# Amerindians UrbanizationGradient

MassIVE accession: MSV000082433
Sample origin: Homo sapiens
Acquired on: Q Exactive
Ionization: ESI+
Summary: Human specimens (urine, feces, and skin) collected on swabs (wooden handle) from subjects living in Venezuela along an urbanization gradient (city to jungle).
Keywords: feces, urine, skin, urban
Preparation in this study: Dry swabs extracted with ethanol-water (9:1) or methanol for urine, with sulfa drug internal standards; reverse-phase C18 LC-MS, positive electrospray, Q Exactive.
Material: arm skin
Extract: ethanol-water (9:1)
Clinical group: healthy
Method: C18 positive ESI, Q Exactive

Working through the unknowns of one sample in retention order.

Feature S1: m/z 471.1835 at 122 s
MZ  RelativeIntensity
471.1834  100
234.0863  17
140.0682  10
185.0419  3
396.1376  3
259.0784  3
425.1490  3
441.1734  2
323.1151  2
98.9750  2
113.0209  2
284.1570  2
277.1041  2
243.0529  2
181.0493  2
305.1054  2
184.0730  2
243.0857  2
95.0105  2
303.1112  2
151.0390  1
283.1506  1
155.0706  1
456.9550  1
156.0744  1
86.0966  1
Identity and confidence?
C20H32NaO11+; most likely C20H32O11 as [M+Na]+. No structure assigned. This scan alone may not settle the call.
Peak formulas, by exact mass: 471.1834 C20H32NaO11+ precursor; 441.1734 C19H30NaO10+; 283.1506 C13H24NaO5+; 277.1041 C13H18NaO5+; 259.0784 C9H16NaO7+; 243.0857 C11H15O6+; 234.0863 C11H15NaO4+•; 185.0419 C6H10NaO5+; 181.0493 C9H9O4+; 155.0706 C8H11O3+; 151.0390 C8H7O3+; 113.0209 C3H6NaO3+; 95.0105 C3H4NaO2+
Candidates for C20H32O11 [M+Na]+, with the chance of each: COc1cc(CCCO)cc(OC)c1OC(CO)COC1OC(CO)C(O)C(O)C1O (in silico) (0.11); COc1cc(OC(CO)COC2OC(CO)C(O)C(O)C2O)c(OC)cc1CCCO (0.09); other (0.80)

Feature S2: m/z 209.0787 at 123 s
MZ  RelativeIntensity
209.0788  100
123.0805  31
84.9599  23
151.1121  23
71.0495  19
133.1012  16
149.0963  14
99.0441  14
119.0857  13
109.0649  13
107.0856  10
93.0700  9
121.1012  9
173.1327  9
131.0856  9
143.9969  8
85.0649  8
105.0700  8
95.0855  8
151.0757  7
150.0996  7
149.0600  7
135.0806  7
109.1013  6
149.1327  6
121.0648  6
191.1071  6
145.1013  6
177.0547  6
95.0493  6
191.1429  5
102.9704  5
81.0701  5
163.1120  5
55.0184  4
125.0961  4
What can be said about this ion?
Tentative composition C9H14NaO4+.
Peak formulas, by exact mass: 209.0788 C9H14NaO4+ precursor; 151.0757 C9H11O2+; 149.0600 C9H9O2+; 121.0648 C8H9O+; 109.0649 C7H9O+; 107.0856 C8H11+; 105.0700 C8H9+; 99.0441 C5H7O2+; 95.0855 C7H11+; 95.0493 C6H7O+; 93.0700 C7H9+; 85.0649 C5H9O+; 81.0701 C6H9+; 71.0495 C4H7O+; 55.0184 C3H3O+

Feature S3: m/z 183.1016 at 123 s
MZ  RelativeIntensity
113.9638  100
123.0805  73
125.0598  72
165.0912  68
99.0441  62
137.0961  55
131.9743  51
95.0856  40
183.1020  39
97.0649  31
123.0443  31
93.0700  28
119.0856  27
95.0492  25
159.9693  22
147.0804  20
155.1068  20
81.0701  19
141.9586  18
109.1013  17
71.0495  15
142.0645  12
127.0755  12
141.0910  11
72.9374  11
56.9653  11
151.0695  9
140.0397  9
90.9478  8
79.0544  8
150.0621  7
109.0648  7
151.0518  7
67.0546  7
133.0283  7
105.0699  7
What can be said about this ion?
C10H15O3+; most likely C10H14O3 as [M+H]+. No structure assigned.
Peak formulas, by exact mass: 183.1020 C10H15O3+ precursor; 165.0912 C10H13O2+; 155.1068 C9H15O2+; 147.0804 C10H11O+; 141.0910 C8H13O2+; 137.0961 C9H13O+; 127.0755 C7H11O2+; 125.0598 C7H9O2+; 123.0443 C7H7O2+; 119.0856 C9H11+; 109.1013 C8H13+; 109.0648 C7H9O+; 105.0699 C8H9+; 99.0441 C5H7O2+; 97.0649 C6H9O+; 95.0856 C7H11+; 95.0492 C6H7O+; 93.0700 C7H9+; 81.0701 C6H9+; 79.0544 C6H7+; 71.0495 C4H7O+; 67.0546 C5H7+

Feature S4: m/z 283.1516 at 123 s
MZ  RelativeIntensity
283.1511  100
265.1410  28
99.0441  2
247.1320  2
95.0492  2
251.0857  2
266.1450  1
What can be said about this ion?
Tentative composition C13H24NaO5+. This scan alone may not settle the call.
Peak formulas, by exact mass: 283.1511 C13H24NaO5+ precursor; 265.1410 C13H22NaO4+; 99.0441 C5H7O2+; 95.0492 C6H7O+

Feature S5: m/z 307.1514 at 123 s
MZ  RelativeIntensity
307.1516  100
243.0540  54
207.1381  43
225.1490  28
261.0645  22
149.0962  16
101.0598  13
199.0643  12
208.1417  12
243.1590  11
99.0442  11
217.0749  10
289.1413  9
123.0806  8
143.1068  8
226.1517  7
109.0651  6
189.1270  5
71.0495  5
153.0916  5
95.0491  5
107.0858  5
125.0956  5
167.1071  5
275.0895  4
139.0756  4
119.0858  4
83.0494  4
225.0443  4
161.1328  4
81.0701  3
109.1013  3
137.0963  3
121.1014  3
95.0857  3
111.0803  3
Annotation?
C15H24NaO5+; most likely C15H24O5 as [M+Na]+. No structure assigned.
Peak formulas, by exact mass: 307.1516 C15H24NaO5+ precursor; 289.1413 C15H22NaO4+; 243.1590 C13H23O4+; 225.1490 C13H21O3+; 207.1381 C13H19O2+; 189.1270 C13H17O+; 167.1071 C10H15O2+; 161.1328 C12H17+; 153.0916 C9H13O2+; 149.0962 C10H13O+; 143.1068 C8H15O2+; 139.0756 C8H11O2+; 137.0963 C9H13O+; 119.0858 C9H11+; 111.0803 C7H11O+; 109.1013 C8H13+; 109.0651 C7H9O+; 107.0858 C8H11+; 101.0598 C5H9O2+; 99.0442 C5H7O2+; 95.0857 C7H11+; 95.0491 C6H7O+; 83.0494 C5H7O+; 81.0701 C6H9+; 71.0495 C4H7O+

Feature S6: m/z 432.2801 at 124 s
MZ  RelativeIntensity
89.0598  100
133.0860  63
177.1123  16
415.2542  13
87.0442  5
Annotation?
[M+NH4]+ of C18H38O10, probably Nonaethylene glycol, OCCOCCOCCOCCOCCOCCOCCOCCOCCO. Class: Organooxygen compounds.
Peak formulas, by exact mass: 415.2542 C18H39O10+; 177.1123 C8H17O4+; 89.0598 C4H9O2+; 87.0442 C4H7O2+
Candidates for C18H38O10 [M+NH4]+, with the chance of each: Nonaethylene glycol, OCCOCCOCCOCCOCCOCCOCCOCCOCCO (0.88); other (0.12)

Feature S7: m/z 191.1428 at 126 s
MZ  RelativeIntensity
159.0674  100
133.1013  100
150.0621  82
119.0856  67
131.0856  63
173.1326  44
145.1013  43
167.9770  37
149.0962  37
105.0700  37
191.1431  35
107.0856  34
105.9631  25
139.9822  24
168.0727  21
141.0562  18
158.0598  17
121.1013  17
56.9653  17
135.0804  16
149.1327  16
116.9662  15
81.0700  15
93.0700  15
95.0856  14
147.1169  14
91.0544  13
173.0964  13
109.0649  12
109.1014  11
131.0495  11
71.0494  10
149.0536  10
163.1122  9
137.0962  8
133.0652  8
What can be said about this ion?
Composition C13H19O+; not identified further.
Peak formulas, by exact mass: 191.1431 C13H19O+ precursor; 173.1326 C13H17+; 163.1122 C11H15O+; 149.1327 C11H17+; 149.0962 C10H13O+; 147.1169 C11H15+; 145.1013 C11H13+; 137.0962 C9H13O+; 133.0652 C9H9O+; 131.0856 C10H11+; 119.0856 C9H11+; 109.1014 C8H13+; 109.0649 C7H9O+; 107.0856 C8H11+; 105.0700 C8H9+; 95.0856 C7H11+; 93.0700 C7H9+; 91.0544 C7H7+; 81.0700 C6H9+; 71.0494 C4H7O+

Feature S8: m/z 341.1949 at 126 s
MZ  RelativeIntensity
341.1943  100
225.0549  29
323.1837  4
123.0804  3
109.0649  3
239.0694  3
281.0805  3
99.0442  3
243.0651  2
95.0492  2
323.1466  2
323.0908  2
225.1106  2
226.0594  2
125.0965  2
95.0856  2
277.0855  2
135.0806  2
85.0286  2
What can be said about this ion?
Tentative composition C18H29O6+. This scan alone may not settle the call.

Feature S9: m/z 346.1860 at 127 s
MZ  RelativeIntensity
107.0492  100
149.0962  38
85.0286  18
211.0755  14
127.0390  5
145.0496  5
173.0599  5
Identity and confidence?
[M+NH4]+ of C16H24O7; a weak lead is Rhododendrin, CC(CCc1ccc(O)cc1)OC1OC(CO)C(O)C(O)C1O or something close to it.
Peak formulas, by exact mass: 173.0599 C11H9O2+; 149.0962 C10H13O+; 145.0496 C6H9O4+; 127.0390 C6H7O3+; 107.0492 C7H7O+; 85.0286 C4H5O2+
Candidates for C16H24O7 [M+NH4]+, with the chance of each: Rhododendrin, CC(CCc1ccc(O)cc1)OC1OC(CO)C(O)C(O)C1O (0.70); CC(O)CCc1ccc(OC2OC(CO)C(O)C(O)C2O)cc1 (0.06); other (0.24)

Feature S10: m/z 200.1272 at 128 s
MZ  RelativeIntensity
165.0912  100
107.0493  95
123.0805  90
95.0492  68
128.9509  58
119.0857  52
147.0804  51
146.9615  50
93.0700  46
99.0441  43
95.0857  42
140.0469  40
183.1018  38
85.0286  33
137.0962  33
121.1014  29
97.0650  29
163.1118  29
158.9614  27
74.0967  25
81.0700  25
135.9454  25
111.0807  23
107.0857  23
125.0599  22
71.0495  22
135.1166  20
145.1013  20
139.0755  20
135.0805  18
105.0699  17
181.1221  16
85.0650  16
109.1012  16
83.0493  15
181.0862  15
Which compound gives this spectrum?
Tentative composition C10H18NO3+.
Peak formulas, by exact mass: 183.1018 C10H15O3+; 165.0912 C10H13O2+; 147.0804 C10H11O+; 140.0469 C7H8O3+•; 139.0755 C8H11O2+; 137.0962 C9H13O+; 125.0599 C7H9O2+; 119.0857 C9H11+; 111.0807 C7H11O+; 109.1012 C8H13+; 107.0857 C8H11+; 107.0493 C7H7O+; 105.0699 C8H9+; 99.0441 C5H7O2+; 97.0650 C6H9O+; 95.0857 C7H11+; 95.0492 C6H7O+; 93.0700 C7H9+; 85.0650 C5H9O+; 85.0286 C4H5O2+; 83.0493 C5H7O+; 81.0700 C6H9+; 71.0495 C4H7O+

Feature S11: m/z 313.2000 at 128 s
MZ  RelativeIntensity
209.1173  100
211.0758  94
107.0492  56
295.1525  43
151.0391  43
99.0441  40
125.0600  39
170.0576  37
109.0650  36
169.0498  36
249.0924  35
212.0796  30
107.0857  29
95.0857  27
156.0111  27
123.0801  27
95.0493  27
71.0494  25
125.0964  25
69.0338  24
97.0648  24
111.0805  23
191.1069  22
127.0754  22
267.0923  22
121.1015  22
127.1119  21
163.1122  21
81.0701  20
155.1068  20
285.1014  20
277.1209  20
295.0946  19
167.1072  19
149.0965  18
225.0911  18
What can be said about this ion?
C17H29O5+; most likely C17H28O5 as [M+H]+. No structure assigned. This scan alone may not settle the call.
Peak formulas, by exact mass: 209.1173 C12H17O3+; 170.0576 C8H10O4+•; 169.0498 C8H9O4+; 167.1072 C10H15O2+; 163.1122 C11H15O+; 155.1068 C9H15O2+; 151.0391 C8H7O3+; 149.0965 C10H13O+; 127.1119 C8H15O+; 127.0754 C7H11O2+; 125.0600 C7H9O2+; 111.0805 C7H11O+; 109.0650 C7H9O+; 107.0857 C8H11+; 107.0492 C7H7O+; 99.0441 C5H7O2+; 97.0648 C6H9O+; 95.0857 C7H11+; 95.0493 C6H7O+; 81.0701 C6H9+; 71.0494 C4H7O+; 69.0338 C4H5O+
Candidates for C17H28O5 [M+H]+, with the chance of each: CCC1OC(=O)C(C)C(O)C(C)CC(C)C(=O)C=C(C)C1O (0.06); Methynolide, CCC1OC(=O)C(C)C(O)C(C)CC(C)C(=O)C=CC1(C)O (0.04); other (0.90)

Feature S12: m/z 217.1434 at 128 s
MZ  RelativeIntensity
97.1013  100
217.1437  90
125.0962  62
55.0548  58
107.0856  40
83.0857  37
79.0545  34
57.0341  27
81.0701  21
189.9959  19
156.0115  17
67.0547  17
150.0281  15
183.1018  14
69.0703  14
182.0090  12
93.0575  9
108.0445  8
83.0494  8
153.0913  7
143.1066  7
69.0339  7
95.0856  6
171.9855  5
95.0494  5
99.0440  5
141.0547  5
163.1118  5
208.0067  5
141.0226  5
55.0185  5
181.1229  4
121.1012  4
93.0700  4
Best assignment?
A weak lead: MG 8:0;O, C11H22O5, [M+H-H2O]+.
Peak formulas, by exact mass: 217.1437 C11H21O4+ precursor; 183.1018 C10H15O3+; 181.1229 C11H17O2+; 163.1118 C11H15O+; 153.0913 C9H13O2+; 143.1066 C8H15O2+; 107.0856 C8H11+; 99.0440 C5H7O2+; 97.1013 C7H13+; 95.0856 C7H11+; 95.0494 C6H7O+; 93.0700 C7H9+; 83.0857 C6H11+; 83.0494 C5H7O+; 81.0701 C6H9+; 79.0545 C6H7+; 69.0703 C5H9+; 69.0339 C4H5O+; 67.0547 C5H7+; 57.0341 C3H5O+; 55.0548 C4H7+; 55.0185 C3H3O+

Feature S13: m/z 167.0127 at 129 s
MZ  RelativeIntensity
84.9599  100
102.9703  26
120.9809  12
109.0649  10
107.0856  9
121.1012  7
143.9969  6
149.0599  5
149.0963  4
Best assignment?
Reads as inorganic or metal-containing ion.

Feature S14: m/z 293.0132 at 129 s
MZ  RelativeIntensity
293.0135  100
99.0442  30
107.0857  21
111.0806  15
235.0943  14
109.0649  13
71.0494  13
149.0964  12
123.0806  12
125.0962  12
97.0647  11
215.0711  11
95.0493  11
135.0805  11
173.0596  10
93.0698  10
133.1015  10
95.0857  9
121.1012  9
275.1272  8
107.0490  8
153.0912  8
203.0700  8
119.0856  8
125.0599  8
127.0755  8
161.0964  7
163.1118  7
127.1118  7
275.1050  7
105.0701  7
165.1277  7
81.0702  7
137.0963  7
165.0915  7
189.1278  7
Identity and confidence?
Composition C9H10N4NaO2S2+; not identified further. This ion alone may not settle the call.

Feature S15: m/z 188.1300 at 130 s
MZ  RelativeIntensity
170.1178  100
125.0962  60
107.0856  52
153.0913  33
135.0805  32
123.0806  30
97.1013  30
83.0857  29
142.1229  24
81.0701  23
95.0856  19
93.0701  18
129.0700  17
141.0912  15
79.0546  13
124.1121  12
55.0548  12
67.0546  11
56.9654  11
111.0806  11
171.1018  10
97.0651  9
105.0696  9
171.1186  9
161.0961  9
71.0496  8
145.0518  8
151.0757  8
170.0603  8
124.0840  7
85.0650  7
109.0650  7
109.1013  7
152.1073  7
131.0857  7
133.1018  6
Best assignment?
C9H18NO3+; most likely C9H17NO3 as [M+H]+. No structure assigned.
Peak formulas, by exact mass: 171.1018 C9H15O3+; 170.1178 C9H16NO2+; 153.0913 C9H13O2+; 152.1073 C9H14NO+; 142.1229 C8H16NO+; 141.0912 C8H13O2+; 124.1121 C8H14N+; 111.0806 C7H11O+; 109.1013 C8H13+; 109.0650 C7H9O+; 107.0856 C8H11+; 105.0696 C8H9+; 97.1013 C7H13+; 97.0651 C6H9O+; 95.0856 C7H11+; 93.0701 C7H9+; 85.0650 C5H9O+; 83.0857 C6H11+; 81.0701 C6H9+; 79.0546 C6H7+; 71.0496 C4H7O+; 67.0546 C5H7+; 55.0548 C4H7+
